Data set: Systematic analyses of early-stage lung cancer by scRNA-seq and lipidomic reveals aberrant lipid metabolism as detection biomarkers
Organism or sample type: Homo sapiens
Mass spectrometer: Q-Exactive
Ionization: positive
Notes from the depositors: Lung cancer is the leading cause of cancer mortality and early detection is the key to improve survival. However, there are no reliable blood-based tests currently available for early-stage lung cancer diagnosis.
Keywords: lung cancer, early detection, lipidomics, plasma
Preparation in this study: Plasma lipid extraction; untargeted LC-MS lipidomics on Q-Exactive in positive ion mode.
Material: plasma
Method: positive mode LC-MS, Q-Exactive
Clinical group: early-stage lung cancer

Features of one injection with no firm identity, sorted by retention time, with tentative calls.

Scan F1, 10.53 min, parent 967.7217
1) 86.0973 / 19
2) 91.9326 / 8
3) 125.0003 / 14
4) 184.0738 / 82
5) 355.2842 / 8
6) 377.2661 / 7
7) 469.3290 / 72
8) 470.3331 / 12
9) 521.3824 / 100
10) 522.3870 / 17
By mass alone: 86.0973 C5H12N+.

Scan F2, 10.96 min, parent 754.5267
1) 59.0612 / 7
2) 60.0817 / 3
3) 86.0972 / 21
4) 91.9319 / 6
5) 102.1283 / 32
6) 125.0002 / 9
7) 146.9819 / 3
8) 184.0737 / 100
Ion formula probably C40H76NNaO8P+. What was isolated is the M+2 isotope of that ion. Estimated probability 0.68.

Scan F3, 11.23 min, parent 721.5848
1) 59.0613 / 6 (C2H7N2+)
2) 60.0816 / 4
3) 86.0972 / 18 (C5H12N+)
4) 91.9290 / 3
5) 125.0002 / 11 (C2H6O4P+)
6) 184.0737 / 100
7) 185.0772 / 4
8) 721.5761 / 4
A weak lead: SM 34:0;O3, C39H81N2O7P, [M+H]+. A better scan would help confirm this. Estimated probability 0.65.

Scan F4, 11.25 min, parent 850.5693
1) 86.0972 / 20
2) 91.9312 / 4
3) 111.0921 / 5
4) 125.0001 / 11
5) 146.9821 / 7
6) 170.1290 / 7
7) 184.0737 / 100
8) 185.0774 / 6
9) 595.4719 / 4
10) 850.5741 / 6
By mass alone: 111.0921 C6H11N2+, 86.0972 C5H12N+.

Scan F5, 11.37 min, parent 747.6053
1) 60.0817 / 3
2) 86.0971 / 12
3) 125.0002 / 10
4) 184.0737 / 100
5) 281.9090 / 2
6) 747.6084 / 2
Formula candidates: C41H84N2O7P+ (83% of fragment height). By mass alone: 86.0971 C5H12N+.

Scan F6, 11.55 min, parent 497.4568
1) 57.0708 / 83 (C4H9+)
2) 71.0864 / 100 (C5H11+)
3) 85.1020 / 72 (C6H13+)
4) 101.0604 / 47 (C5H9O2+)
5) 102.0920 / 30
6) 111.0446 / 38 (C6H7O2+)
7) 129.0551 / 54 (C6H9O3+)
8) 147.0652 / 40 (C6H11O4+)
9) 283.2633 / 44 (C18H35O2+)
10) 340.3221 / 53
Ion formula probably C31H61O4+. Estimated probability 0.54.

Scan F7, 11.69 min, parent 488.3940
1) 57.0707 / 49 (C4H9+)
2) 59.0612 / 15
3) 73.0292 / 15 (C3H5O2+)
4) 91.9321 / 37
5) 109.1016 / 9 (C8H13+)
6) 127.1121 / 37 (C8H15O+)
7) 232.2066 / 4
8) 327.2537 / 100 (C19H35O4+)
9) 328.2559 / 9
10) 330.7996 / 4
Ion formula probably C27H54NO6+.

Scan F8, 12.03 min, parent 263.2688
1) 86.0972 / 16 (C5H12N+)
2) 132.1387 / 100 (C7H18NO+)
3) 133.1423 / 4
4) 219.1746 / 13
Ion formula probably C14H35N2O2+. Estimated probability 0.78.

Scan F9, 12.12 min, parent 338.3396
1) 57.0708 / 27 (C4H9+)
2) 69.0708 / 45 (C5H9+)
3) 81.0707 / 22 (C6H9+)
4) 83.0862 / 30 (C6H11+)
5) 91.9314 / 26
6) 97.1018 / 32 (C7H13+)
7) 109.1018 / 10 (C8H13+)
8) 111.1177 / 11 (C8H15+)
9) 135.1172 / 12 (C10H15+)
10) 338.3423 / 100 (C22H44NO+ precursor)
Ion C22H44NO+, likely [M+H]+ of C22H43NO; structure open. Estimated probability 0.77.

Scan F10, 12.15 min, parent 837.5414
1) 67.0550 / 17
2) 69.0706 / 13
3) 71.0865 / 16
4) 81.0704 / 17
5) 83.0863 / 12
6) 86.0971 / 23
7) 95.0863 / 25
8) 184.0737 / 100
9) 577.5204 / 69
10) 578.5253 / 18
By mass alone: 95.0863 C7H11+, 86.0971 C5H12N+, 83.0863 C6H11+, 81.0704 C6H9+, 71.0865 C5H11+, 69.0706 C5H9+, 67.0550 C5H7+.

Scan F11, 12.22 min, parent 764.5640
1) 60.0817 / 3
2) 86.0972 / 15 (C5H12N+)
3) 125.0002 / 8 (C2H6O4P+)
4) 184.0737 / 100
5) 185.0770 / 12
6) 186.0784 / 6
7) 705.5829 / 3
8) 706.5380 / 5
9) 764.5587 / 3 (C44H79NO7P+ precursor)
Likely the lipid PC O-36:6 (C44H78NO7P, [M+H]+). Estimated probability 0.89.

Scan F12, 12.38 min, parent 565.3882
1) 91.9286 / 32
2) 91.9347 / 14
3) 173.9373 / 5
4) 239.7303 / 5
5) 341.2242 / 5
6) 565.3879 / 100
The ion is C31H58KO6+. This ion alone may not settle the call.

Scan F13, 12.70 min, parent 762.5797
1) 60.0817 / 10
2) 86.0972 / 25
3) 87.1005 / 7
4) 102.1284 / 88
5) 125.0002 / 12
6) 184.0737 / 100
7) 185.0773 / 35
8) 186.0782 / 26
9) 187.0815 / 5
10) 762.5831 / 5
By mass alone: 102.1284 C6H16N+, 86.0972 C5H12N+, 60.0817 C3H10N+.

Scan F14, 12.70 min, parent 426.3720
1) 57.0707 / 16 (C4H9+)
2) 59.0612 / 18
3) 71.0863 / 17 (C5H11+)
4) 88.1127 / 61 (C5H14N+)
5) 89.1163 / 16
6) 95.0863 / 14 (C7H11+)
7) 107.0861 / 14 (C8H11+)
8) 367.3366 / 33 (C27H43+ (C2H5NO lost))
9) 384.3624 / 18 (C27H46N+ (C2H2O lost))
10) 426.3737 / 100 (C29H48NO+ precursor)
Ion formula probably C29H48NO+. A better scan would help confirm this. Estimated probability 0.68.

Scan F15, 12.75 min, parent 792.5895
1) 60.0817 / 3
2) 86.0971 / 20 (C5H12N+)
3) 125.0002 / 11 (C2H6O4P+)
4) 146.9822 / 2
5) 184.0737 / 100
6) 185.0771 / 3
7) 792.5900 / 8 (C46H83NO7P+ precursor)
Likely the lipid PC O-38:6 (C46H82NO7P, [M+H]+). Estimated probability 0.90.
